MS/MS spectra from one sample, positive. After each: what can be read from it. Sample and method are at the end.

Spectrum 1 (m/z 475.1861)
1. 458.1790	23
2. 435.1527	18
3. 403.1265	12
4. 335.1468	60
5. 334.1436	18 [C21H20NO3+]
6. 269.0999	12
7. 251.1259	24
8. 250.1224	14 [C17H16NO+]
9. 209.1154	14
10. 208.1119	11 [C15H14N+]
11. 185.0791	10
12. 184.0756	12 [C12H10NO+]
13. 183.0847	49
14. 182.0812	100 [C9H12NO3+]
15. 143.0340	12 [C6H7O4+]
16. 141.0741	12
17. 140.0706	35 [C7H10NO2+]
18. 136.0757	9 [C8H10NO+]
19. 125.0235	13 [C6H5O3+]
20. 99.0637	9
21. 98.0605	40 [C5H8NO+]
22. 70.0658	13 [C4H8N+]
Assignment: C27H27N2O6+; most likely C27H26N2O6 as [M+H]+. No structure assigned. This scan alone may not settle the call. tR 11.5 min.

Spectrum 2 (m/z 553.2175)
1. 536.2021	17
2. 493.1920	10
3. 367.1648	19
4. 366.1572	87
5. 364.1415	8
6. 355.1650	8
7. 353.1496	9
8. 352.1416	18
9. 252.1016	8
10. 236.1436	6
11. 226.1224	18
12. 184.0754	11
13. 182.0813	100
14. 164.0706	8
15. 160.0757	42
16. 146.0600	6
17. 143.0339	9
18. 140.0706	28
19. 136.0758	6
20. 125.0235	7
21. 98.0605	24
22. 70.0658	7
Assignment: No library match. Formula: undetermined. By mass alone: 160.0757 C10H10NO+, 146.0600 C9H8NO+, 143.0339 C6H7O4+, 140.0706 C7H10NO2+, 136.0758 C8H10NO+, 125.0235 C6H5O3+, 98.0605 C5H8NO+. tR 11.6 min.

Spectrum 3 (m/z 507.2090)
1. 507.2159	49
2. 489.1927	9
3. 390.1805	17 [C20H26N2O6+•]
4. 367.1650	31 [C21H23N2O4+]
5. 366.1570	45
6. 364.1421	7
7. 353.1499	13 [C20H21N2O4+]
8. 349.1554	7 [C21H21N2O3+]
9. 323.1020	9
10. 295.1078	9 [C17H15N2O3+]
11. 276.1018	36 [C18H14NO2+]
12. 226.1227	20 [C15H16NO+]
13. 196.0766	7 [C13H10NO+]
14. 184.0750	13 [C10H8N4+•]
15. 182.0812	100 [C9H12NO3+]
16. 164.0706	8 [C9H10NO2+]
17. 160.0757	38 [C10H10NO+]
18. 143.0341	9 [C6H7O4+]
19. 140.0706	27 [C7H10NO2+]
20. 125.0235	17 [C6H5O3+]
21. 98.0605	23 [C5H8NO+]
22. 70.0658	10 [C4H8N+]
Assignment: Best ion formula, uncertain: C23H31N4O9+. Another ion of the same compound would help confirm this. tR 11.6 min.

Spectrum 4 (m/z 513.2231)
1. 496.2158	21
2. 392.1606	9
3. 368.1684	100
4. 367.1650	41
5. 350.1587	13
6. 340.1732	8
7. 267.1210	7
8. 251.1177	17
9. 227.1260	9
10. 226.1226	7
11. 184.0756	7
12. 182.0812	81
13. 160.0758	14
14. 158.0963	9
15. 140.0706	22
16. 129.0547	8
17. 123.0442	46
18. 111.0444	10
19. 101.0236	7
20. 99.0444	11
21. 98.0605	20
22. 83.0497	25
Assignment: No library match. Formula: undetermined. Precursor loses C6H10O4 to 367.1650. By mass alone: 160.0758 C10H10NO+, 158.0963 C11H12N+, 140.0706 C7H10NO2+, 129.0547 C6H9O3+, 123.0442 C7H7O2+, 111.0444 C6H7O2+, 101.0236 C4H5O3+, 99.0444 C5H7O2+, 98.0605 C5H8NO+, 83.0497 C5H7O+. tR 11.6 min.

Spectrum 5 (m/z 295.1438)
1. 295.1439	100 [C18H19N2O2+ precursor]
2. 281.1282	21 [C17H17N2O2+]
3. 267.1126	23 [C16H15N2O2+]
4. 253.1335	67 [C16H17N2O+]
5. 251.2116	7
6. 249.1021	9 [C16H13N2O+]
7. 235.1235	11 [C16H15N2+]
8. 235.0603	14
9. 221.1072	7 [C15H13N2+]
10. 204.0811	4 [C15H10N+]
11. 193.0759	13 [C13H9N2+]
12. 181.1335	21
13. 179.0603	72 [C12H7N2+]
14. 145.0648	4 [C10H9O+]
15. 130.0652	5 [C9H8N+]
16. 120.0810	8 [C8H10N+]
17. 119.0858	4 [C9H11+]
18. 105.0702	6 [C8H9+]
19. 95.0859	6 [C7H11+]
20. 93.0704	4 [C7H9+]
21. 91.0548	4 [C7H7+]
22. 81.0705	6 [C6H9+]
Assignment: C18H19N2O2+; most likely C18H18N2O2 as [M+H]+. No structure assigned. tR 11.6 min.

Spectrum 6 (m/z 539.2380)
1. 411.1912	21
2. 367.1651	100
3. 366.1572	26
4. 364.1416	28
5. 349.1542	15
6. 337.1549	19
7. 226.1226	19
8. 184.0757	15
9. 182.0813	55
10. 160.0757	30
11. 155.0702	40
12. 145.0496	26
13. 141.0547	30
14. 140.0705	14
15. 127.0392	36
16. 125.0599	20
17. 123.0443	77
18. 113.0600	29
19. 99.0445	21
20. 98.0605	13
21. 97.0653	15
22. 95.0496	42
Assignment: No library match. Formula candidates: C21H39N4O10S+ (100% of fragment height). By mass alone: 160.0757 C10H10NO+, 155.0702 C8H11O3+, 145.0496 C6H9O4+, 141.0547 C7H9O3+, 140.0705 C7H10NO2+, 127.0392 C6H7O3+, 125.0599 C7H9O2+, 123.0443 C7H7O2+, 113.0600 C6H9O2+, 99.0445 C5H7O2+, 98.0605 C5H8NO+, 97.0653 C6H9O+, 95.0496 C6H7O+. tR 11.6 min.

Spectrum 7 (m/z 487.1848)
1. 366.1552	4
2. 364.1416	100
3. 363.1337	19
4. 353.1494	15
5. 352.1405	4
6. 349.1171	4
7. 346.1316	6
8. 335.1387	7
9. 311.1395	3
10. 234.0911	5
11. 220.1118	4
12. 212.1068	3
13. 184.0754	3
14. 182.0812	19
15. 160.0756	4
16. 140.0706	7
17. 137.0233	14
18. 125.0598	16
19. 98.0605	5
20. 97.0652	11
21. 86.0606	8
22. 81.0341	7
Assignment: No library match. Formula: undetermined. By mass alone: 140.0706 C7H10NO2+, 137.0233 C7H5O3+, 125.0598 C7H9O2+, 97.0652 C6H9O+, 86.0606 C4H8NO+, 81.0341 C5H5O+. tR 11.7 min.

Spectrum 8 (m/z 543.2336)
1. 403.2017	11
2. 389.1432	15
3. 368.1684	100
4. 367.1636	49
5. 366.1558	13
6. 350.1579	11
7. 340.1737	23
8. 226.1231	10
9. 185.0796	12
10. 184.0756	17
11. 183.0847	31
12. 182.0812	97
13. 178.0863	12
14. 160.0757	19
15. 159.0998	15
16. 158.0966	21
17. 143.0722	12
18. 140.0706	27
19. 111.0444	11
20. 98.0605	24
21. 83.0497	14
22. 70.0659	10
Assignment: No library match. Formula: undetermined. By mass alone: 160.0757 C10H10NO+, 158.0966 C11H12N+, 140.0706 C7H10NO2+, 111.0444 C6H7O2+, 98.0605 C5H8NO+, 83.0497 C5H7O+. tR 11.7 min.

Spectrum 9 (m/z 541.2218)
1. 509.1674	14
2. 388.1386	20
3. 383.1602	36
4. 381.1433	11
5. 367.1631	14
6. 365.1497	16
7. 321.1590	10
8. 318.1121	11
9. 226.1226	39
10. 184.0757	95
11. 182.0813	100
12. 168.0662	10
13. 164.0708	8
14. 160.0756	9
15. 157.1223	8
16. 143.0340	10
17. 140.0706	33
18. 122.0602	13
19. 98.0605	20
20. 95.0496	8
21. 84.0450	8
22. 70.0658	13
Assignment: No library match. Formula: undetermined. By mass alone: 168.0662 C8H10NO3+, 160.0756 C10H10NO+, 157.1223 C9H17O2+, 143.0340 C6H7O4+, 140.0706 C7H10NO2+, 122.0602 C7H8NO+, 98.0605 C5H8NO+, 95.0496 C6H7O+, 84.0450 C4H6NO+. tR 11.7 min.

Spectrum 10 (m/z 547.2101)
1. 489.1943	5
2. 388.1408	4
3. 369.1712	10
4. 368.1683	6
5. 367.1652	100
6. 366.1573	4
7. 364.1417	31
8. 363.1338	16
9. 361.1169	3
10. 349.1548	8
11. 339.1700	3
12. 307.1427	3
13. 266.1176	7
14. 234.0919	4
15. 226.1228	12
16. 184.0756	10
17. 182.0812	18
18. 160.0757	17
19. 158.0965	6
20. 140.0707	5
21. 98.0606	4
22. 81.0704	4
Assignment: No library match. Formula: undetermined. By mass alone: 160.0757 C10H10NO+, 158.0965 C11H12N+, 140.0707 C7H10NO2+. tR 11.7 min.

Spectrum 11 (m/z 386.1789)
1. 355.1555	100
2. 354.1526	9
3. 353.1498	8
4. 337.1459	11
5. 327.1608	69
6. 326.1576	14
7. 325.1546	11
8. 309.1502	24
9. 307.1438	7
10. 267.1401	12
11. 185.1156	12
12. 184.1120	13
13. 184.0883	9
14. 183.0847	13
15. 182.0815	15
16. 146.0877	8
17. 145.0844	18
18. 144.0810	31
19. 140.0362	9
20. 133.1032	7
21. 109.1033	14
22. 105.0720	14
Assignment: Best ion formula, uncertain: C21H25N2O5+. The selected precursor is its M+1 isotope peak. tR 11.7 min.

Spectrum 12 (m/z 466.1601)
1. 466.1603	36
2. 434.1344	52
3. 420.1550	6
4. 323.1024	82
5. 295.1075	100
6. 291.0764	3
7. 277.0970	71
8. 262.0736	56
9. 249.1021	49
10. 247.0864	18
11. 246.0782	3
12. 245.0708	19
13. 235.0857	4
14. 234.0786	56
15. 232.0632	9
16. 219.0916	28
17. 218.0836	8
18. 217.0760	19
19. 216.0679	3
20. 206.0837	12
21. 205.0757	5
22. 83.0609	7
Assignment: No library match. Formula: undetermined. Precursor loses CH4O to 434.1344. By mass alone: 83.0609 C4H7N2+. tR 11.7 min.

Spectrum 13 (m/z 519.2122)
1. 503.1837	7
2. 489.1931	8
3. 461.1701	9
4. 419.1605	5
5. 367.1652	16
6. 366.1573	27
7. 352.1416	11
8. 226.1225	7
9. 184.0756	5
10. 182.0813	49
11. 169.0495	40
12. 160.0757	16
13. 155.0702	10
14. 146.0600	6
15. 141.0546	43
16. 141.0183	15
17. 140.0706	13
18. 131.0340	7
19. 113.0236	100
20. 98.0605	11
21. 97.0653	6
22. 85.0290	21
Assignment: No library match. Formula candidates: C29H31N2O7+ (93% of fragment height). By mass alone: 160.0757 C10H10NO+, 155.0702 C8H11O3+, 146.0600 C9H8NO+, 141.0546 C7H9O3+, 141.0183 C6H5O4+, 140.0706 C7H10NO2+, 131.0340 C5H7O4+, 113.0236 C5H5O3+, 98.0605 C5H8NO+, 97.0653 C6H9O+, 85.0290 C4H5O2+. tR 11.7 min.

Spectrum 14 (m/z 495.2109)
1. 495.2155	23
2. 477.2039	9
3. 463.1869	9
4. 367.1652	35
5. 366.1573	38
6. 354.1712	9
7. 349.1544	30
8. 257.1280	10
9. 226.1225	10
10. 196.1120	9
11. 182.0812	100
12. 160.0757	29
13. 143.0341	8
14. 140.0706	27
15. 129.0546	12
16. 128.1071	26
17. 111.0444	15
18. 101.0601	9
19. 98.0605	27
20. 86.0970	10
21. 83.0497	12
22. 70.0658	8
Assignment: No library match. Formula: undetermined. Precursor loses C6H10O4 to 349.1544. By mass alone: 160.0757 C10H10NO+, 143.0341 C6H7O4+, 140.0706 C7H10NO2+, 129.0546 C6H9O3+, 128.1071 C7H14NO+, 111.0444 C6H7O2+, 101.0601 C5H9O2+, 98.0605 C5H8NO+, 86.0970 C5H12N+, 83.0497 C5H7O+. tR 11.8 min.

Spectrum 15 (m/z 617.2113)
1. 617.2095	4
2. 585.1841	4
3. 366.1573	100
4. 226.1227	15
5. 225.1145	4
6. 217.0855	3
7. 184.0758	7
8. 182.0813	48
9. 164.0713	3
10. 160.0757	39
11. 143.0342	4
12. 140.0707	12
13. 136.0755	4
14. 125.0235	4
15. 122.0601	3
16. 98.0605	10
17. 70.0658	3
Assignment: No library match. Formula: undetermined. By mass alone: 160.0757 C10H10NO+, 140.0707 C7H10NO2+, 98.0605 C5H8NO+. tR 11.8 min.

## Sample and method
Organism listed for the study: Streptomyces
MS platform: Q Exactive
Run details: extract: methanol; genotype: wild type
Dataset: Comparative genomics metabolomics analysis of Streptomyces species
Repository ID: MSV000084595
